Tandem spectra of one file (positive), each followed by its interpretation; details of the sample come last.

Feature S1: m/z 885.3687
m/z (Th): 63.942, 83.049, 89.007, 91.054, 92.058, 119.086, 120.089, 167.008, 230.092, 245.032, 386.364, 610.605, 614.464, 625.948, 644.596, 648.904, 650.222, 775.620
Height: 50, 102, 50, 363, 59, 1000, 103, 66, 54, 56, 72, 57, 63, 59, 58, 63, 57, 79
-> Small ions: 119.086 C9H11+, 91.054 C7H7+, 83.049 C5H7O+. Commonly read as 91.054 (benzyl or tropylium), though other structures fit. Retention time: 486 s.

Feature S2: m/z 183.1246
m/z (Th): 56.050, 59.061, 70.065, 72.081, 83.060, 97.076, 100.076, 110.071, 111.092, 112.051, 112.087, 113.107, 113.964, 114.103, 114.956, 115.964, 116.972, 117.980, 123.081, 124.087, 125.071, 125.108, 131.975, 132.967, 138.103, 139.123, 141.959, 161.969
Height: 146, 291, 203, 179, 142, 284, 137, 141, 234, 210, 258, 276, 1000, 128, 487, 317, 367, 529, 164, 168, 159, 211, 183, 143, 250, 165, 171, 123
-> Ion formula probably C8H15N4O+. The call may need more than this one scan. Retention time: 462 s.
Assigned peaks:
  56.050 C3H6N+
  59.061 C2H7N2+
  70.065 C4H8N+
  72.081 C4H10N+
  83.060 C4H7N2+
  97.076 C5H9N2+ loss of C3H6N2O
  100.076 C5H10NO+ loss of C3H5N3
  110.071 C5H8N3+ loss of C3H7NO
  111.092 C6H11N2+ loss of C2H4N2O
  112.051 C4H6N3O+ loss of C4H9N
  112.087 C5H10N3+ loss of C3H5NO
  113.107 C6H13N2+ loss of C2H2N2O
  114.103 C5H12N3+ loss of C3H3NO
  124.087 C6H10N3+ loss of C2H5NO
  125.071 C6H9N2O+ loss of C2H6N2
  125.108 C7H13N2+ loss of CH2N2O
  138.103 C7H12N3+ loss of CH3NO

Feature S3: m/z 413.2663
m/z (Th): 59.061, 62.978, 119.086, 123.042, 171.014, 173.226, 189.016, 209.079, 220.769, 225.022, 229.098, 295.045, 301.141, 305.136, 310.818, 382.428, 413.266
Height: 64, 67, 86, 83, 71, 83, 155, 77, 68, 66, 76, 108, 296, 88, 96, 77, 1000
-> Tentatively Diisooctyl phthalate, CC(C)CCCCCOC(=O)c1ccccc1C(=O)OCCCCCC(C)C or a related isomer (C24H38O4, [M+Na]+). Retention time: 491 s.

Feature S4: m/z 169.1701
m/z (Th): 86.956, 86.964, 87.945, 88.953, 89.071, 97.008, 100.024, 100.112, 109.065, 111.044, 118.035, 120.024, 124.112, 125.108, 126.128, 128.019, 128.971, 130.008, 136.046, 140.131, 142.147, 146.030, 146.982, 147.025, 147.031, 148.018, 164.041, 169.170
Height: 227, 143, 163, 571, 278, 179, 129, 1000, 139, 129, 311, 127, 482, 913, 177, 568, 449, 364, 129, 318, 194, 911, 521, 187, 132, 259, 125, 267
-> Ion formula probably C10H21N2+. The call may need more than this one scan. Some main peaks are unassigned, so the spectrum may be mixed. Retention time: 541 s.

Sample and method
Acquired on: Q Exactive
Study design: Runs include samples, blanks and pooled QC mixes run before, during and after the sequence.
Data set: Laboratory UC Berkeley Metabolomics
Repository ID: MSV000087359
